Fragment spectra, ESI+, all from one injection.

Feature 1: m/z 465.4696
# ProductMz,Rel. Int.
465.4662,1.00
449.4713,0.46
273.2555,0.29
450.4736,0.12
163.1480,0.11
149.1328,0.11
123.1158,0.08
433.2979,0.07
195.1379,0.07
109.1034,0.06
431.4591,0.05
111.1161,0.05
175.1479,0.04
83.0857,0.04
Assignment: Tentative composition C31H61O2+. Another ion of the same compound would help confirm this. tR 1129 s.

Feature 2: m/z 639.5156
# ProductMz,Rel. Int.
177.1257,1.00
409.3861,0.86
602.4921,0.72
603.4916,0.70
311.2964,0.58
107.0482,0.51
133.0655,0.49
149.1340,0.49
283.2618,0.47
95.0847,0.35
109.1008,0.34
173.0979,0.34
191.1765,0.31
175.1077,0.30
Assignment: Tentative composition C40H67N2O4+. tR 1143 s.

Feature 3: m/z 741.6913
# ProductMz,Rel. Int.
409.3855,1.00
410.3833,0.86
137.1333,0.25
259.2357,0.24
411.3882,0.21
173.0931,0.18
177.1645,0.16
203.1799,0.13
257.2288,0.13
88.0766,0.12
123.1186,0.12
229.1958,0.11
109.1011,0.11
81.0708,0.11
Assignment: Small ions: 137.1333 C10H17+, 109.1011 C8H13+. tR 1102 s.

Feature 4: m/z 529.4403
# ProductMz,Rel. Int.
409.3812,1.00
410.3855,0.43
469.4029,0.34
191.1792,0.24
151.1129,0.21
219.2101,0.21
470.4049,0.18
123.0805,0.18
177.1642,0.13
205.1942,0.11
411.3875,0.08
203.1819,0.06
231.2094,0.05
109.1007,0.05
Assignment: Ranked ion formulas (unconfirmed): C33H57N2O3+ (69% of fragment height). The first would be C33H56N2O3 as [M+H]+. Assuming C33H57N2O3+: main product ions: 469.4029 C32H53O2+, 409.3812 C25H49N2O2+, 219.2101 C16H27+, 191.1792 C14H23+, 177.1642 C13H21+, 151.1129 C10H15O+, 123.0805 C8H11O+, 109.1007 C8H13+. tR 1147 s.

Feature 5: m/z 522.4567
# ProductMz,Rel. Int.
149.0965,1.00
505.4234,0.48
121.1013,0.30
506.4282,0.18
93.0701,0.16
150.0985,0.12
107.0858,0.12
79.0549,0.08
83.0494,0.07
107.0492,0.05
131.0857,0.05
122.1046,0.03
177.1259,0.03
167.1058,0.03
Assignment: C32H60NO4+; most likely C32H56O4 as [M+NH4]+. No structure assigned. tR 1097 s.
Peak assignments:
- m/z 79.0549 C6H7+
- m/z 83.0494 C5H7O+
- m/z 93.0701 C7H9+
- m/z 107.0492 C7H7O+
- m/z 107.0858 C8H11+
- m/z 131.0857 C10H11+
- m/z 149.0965 C10H13O+
- m/z 505.4234 C32H57O4+ loss of NH3

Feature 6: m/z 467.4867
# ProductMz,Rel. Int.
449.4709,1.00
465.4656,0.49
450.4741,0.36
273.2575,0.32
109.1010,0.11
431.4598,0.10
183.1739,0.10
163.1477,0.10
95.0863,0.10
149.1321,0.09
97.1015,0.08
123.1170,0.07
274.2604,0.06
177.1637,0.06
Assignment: [M+H]+ of C31H62O2; a weak lead is 11-hydroxyhentriacontan-16-one, CCCCCCCCCCCCCCCC(=O)CCCCC(O)CCCCCCCCCC or something close to it. Likely class: Fatty Acyls. tR 1120 s.
Peak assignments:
- m/z 95.0863 C7H11+
- m/z 97.1015 C7H13+
- m/z 109.1010 C8H13+
- m/z 123.1170 C9H15+
- m/z 163.1477 C12H19+
- m/z 177.1637 C13H21+
- m/z 183.1739 C12H23O+
- m/z 431.4598 C31H59+ loss of 2 H2O
- m/z 449.4709 C31H61O+ loss of H2O

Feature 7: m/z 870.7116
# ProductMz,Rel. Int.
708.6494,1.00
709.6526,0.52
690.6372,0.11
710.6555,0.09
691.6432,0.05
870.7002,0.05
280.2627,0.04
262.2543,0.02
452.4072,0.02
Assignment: C50H96NO10+; most likely C50H95NO10 as [M+H]+. No structure assigned. tR 1125 s.
Peak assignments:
- m/z 690.6372 C44H84NO4+
- m/z 708.6494 C44H86NO5+
- m/z 709.6526 C48H85O3+
- m/z 870.7002 C50H96NO10+ precursor

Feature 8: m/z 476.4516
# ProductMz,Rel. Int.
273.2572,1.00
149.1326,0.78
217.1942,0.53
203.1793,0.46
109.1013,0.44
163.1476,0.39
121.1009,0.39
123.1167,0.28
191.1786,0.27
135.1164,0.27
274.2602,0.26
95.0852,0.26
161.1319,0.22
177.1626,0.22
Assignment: Small ions: 163.1476 C12H19+, 161.1319 C12H17+, 135.1164 C10H15+, 123.1167 C9H15+, 109.1013 C8H13+, 95.0852 C7H11+. tR 1148 s.

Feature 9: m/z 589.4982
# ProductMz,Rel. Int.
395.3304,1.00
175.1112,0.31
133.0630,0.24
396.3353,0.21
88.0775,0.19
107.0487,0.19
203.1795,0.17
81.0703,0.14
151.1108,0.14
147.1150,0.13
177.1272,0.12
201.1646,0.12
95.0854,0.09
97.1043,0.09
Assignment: Small ions: 95.0854 C7H11+, 81.0703 C6H9+. tR 1109 s.

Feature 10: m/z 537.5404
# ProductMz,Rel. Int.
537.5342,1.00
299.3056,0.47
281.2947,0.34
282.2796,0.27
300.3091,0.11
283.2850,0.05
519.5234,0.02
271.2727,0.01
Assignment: [M+H]+ of C34H68N2O2; a weak lead is N-[2-(hexadecanoylamino)ethyl]hexadecanamide, CCCCCCCCCCCCCCCC(=O)NCCNC(=O)CCCCCCCCCCCCCCC or something close to it. Likely class: Fatty Acyls. tR 1103 s.
Possible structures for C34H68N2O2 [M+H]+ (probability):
- N-[2-(hexadecanoylamino)ethyl]hexadecanamide, CCCCCCCCCCCCCCCC(=O)NCCNC(=O)CCCCCCCCCCCCCCC (66%)
- something else (34%)
Peak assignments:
- m/z 281.2947 C18H37N2+
- m/z 282.2796 C18H36NO+
- m/z 299.3056 C18H39N2O+
- m/z 537.5342 C34H69N2O2+ precursor

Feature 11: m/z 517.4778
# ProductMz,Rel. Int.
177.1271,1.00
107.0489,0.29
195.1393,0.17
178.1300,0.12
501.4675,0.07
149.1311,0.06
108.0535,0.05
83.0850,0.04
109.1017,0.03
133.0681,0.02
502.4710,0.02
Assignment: Ranked ion formulas (unconfirmed): C33H61N2O2+ (45% of fragment height); C31H66O3P+ (45% of fragment height). tR 1148 s.

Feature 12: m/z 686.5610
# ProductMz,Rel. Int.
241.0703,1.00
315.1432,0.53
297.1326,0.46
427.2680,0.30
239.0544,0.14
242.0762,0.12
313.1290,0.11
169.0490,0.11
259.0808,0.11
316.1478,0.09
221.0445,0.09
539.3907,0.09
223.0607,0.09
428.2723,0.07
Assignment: Tentative composition C39H76NO8+. tR 1114 s.
Peak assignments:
- m/z 169.0490 C8H9O4+
- m/z 221.0445 C11H9O5+
- m/z 223.0607 C11H11O5+
- m/z 239.0544 C11H11O6+
- m/z 241.0703 C11H13O6+
- m/z 259.0808 C11H15O7+
- m/z 297.1326 C15H21O6+
- m/z 313.1290 C15H21O7+
- m/z 315.1432 C15H23O7+

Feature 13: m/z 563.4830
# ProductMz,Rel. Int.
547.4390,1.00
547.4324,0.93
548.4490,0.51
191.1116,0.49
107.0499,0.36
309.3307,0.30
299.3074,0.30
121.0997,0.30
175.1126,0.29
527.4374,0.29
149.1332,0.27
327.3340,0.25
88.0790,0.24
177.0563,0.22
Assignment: Tentative composition C34H63N2O4+. Another ion of the same compound would help confirm this. Some main peaks are unassigned, so the spectrum may be mixed. tR 1096 s.

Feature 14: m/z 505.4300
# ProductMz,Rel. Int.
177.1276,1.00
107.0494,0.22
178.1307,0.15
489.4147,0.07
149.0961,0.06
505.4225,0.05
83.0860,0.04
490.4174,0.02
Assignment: Tentative composition C32H57O4+. This scan alone may not settle the call. tR 1102 s.
Peak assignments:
- m/z 83.0860 C6H11+
- m/z 107.0494 C7H7O+
- m/z 149.0961 C10H13O+
- m/z 177.1276 C12H17O+
- m/z 505.4225 C32H57O4+ precursor

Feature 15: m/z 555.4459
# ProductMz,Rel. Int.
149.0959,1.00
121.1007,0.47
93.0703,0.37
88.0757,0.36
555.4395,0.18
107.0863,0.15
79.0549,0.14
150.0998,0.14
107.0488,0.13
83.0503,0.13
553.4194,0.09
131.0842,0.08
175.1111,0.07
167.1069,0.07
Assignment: Small ions: 107.0863 C8H11+, 93.0703 C7H9+, 88.0757 C4H10NO+, 79.0549 C6H7+. tR 1122 s.

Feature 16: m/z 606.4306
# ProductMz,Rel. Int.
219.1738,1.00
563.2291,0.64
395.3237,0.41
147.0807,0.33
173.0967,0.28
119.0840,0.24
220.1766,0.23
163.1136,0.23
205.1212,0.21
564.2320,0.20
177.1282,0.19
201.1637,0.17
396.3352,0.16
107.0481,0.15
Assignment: No annotation. tR 1111 s.

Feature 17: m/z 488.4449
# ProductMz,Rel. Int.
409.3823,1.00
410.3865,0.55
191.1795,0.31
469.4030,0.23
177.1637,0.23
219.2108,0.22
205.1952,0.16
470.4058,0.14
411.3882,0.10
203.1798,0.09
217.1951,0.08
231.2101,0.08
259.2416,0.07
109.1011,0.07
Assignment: Small ions: 109.1011 C8H13+. tR 1145 s.

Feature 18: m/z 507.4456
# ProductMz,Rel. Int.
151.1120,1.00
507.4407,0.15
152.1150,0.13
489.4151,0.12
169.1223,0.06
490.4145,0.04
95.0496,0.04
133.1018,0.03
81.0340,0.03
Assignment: Tentative composition C32H59O4+. Another ion of the same compound would help confirm this. tR 1139 s.
Peak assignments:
- m/z 151.1120 C10H15O+
- m/z 169.1223 C10H17O2+
- m/z 507.4407 C32H59O4+ precursor

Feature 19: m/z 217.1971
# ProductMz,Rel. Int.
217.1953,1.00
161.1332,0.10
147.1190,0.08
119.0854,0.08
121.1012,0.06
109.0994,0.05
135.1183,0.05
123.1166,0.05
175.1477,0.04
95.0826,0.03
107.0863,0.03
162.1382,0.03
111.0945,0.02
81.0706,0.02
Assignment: The ion is C16H25+. This scan alone may not settle the call. tR 1091 s.
Peak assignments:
- m/z 81.0706 C6H9+
- m/z 107.0863 C8H11+
- m/z 119.0854 C9H11+ loss of C7H14
- m/z 123.1166 C9H15+ loss of C7H10
- m/z 161.1332 C12H17+ loss of C4H8
- m/z 175.1477 C13H19+ loss of C3H6
- m/z 217.1953 C16H25+ precursor

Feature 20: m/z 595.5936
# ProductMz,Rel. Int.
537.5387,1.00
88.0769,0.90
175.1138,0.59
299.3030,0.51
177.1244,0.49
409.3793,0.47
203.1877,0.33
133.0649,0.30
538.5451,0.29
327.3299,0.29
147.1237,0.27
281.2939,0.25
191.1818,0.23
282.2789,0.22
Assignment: No confident match or formula. tR 1105 s.

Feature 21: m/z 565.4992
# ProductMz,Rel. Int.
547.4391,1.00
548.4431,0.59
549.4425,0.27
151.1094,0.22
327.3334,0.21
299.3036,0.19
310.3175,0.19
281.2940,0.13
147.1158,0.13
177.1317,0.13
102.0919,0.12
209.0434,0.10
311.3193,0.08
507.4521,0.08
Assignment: Small ions: 102.0919 C5H12NO+. tR 1141 s.

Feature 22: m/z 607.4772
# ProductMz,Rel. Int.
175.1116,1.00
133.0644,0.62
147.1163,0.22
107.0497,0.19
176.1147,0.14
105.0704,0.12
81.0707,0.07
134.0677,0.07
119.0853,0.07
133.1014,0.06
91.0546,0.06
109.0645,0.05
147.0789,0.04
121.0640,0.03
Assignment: Tentative composition C40H63O4+. Another ion of the same compound would help confirm this. tR 1132 s.
Peak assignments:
- m/z 81.0707 C6H9+
- m/z 91.0546 C7H7+
- m/z 105.0704 C8H9+
- m/z 107.0497 C7H7O+
- m/z 109.0645 C7H9O+
- m/z 119.0853 C9H11+
- m/z 133.0644 C9H9O+
- m/z 133.1014 C10H13+
- m/z 175.1116 C12H15O+

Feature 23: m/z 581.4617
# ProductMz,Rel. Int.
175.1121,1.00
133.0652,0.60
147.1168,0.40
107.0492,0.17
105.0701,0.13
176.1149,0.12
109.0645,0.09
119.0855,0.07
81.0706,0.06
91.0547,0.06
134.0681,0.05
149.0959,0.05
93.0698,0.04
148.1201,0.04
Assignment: Ranked ion formulas (unconfirmed): C38H61O4+ (82% of fragment height). Assuming C38H61O4+: peaks explained: 175.1121 C12H15O+, 149.0959 C10H13O+, 133.0652 C9H9O+, 119.0855 C9H11+, 109.0645 C7H9O+, 107.0492 C7H7O+, 105.0701 C8H9+, 93.0698 C7H9+, 91.0547 C7H7+, 81.0706 C6H9+. tR 1141 s.

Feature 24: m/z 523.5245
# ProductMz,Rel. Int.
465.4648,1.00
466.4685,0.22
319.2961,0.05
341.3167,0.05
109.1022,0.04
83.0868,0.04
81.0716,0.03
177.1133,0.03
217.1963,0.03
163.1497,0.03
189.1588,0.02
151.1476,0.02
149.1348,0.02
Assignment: The ion is C33H67N2O2+. Another ion of the same compound would help confirm this. tR 1119 s.

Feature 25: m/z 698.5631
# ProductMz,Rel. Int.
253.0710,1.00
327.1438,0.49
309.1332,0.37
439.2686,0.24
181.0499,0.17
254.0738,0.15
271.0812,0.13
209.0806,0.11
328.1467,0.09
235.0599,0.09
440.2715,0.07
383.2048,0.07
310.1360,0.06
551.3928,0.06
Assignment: C40H76NO8+; most likely C40H72O8 as [M+NH4]+. No structure assigned. tR 1136 s.
Peak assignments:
- m/z 181.0499 C9H9O4+
- m/z 209.0806 C11H13O4+
- m/z 235.0599 C12H11O5+
- m/z 253.0710 C12H13O6+
- m/z 271.0812 C12H15O7+
- m/z 309.1332 C16H21O6+
- m/z 327.1438 C16H23O7+

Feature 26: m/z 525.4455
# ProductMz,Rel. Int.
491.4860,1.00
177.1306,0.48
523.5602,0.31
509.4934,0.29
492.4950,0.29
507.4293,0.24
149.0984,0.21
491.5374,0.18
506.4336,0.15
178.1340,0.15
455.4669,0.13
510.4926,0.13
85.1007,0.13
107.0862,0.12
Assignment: Neutral losses: H2O to 507.4293. Small ions: 107.0862 C8H11+, 85.1007 C6H13+. tR 1102 s.

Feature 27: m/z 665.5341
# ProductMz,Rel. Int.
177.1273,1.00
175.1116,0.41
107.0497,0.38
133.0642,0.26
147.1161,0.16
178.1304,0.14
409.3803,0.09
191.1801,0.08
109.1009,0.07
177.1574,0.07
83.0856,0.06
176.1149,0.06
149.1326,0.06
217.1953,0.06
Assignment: Small ions: 109.1009 C8H13+, 107.0497 C7H7O+, 83.0856 C6H11+. tR 1132 s.

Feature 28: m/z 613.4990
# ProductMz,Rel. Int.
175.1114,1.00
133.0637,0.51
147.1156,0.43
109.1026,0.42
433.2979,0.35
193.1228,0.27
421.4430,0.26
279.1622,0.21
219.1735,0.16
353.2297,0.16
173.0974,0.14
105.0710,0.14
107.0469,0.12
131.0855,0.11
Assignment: Small ions: 131.0855 C10H11+. tR 1123 s.

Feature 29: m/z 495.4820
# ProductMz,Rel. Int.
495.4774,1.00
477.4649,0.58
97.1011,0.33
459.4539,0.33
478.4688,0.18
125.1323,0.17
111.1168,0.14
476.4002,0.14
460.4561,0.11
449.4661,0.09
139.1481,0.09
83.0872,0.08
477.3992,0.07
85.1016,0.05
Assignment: Small ions: 139.1481 C10H19+, 125.1323 C9H17+, 111.1168 C8H15+, 97.1011 C7H13+, 85.1016 C6H13+. tR 1094 s.

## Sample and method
Species: Euphorbia hyssopifolia
Acquired on: Maxis II q-TOF
Preparation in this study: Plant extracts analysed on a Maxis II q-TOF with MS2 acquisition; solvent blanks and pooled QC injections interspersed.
Material: stem
Data set: Various plant parts
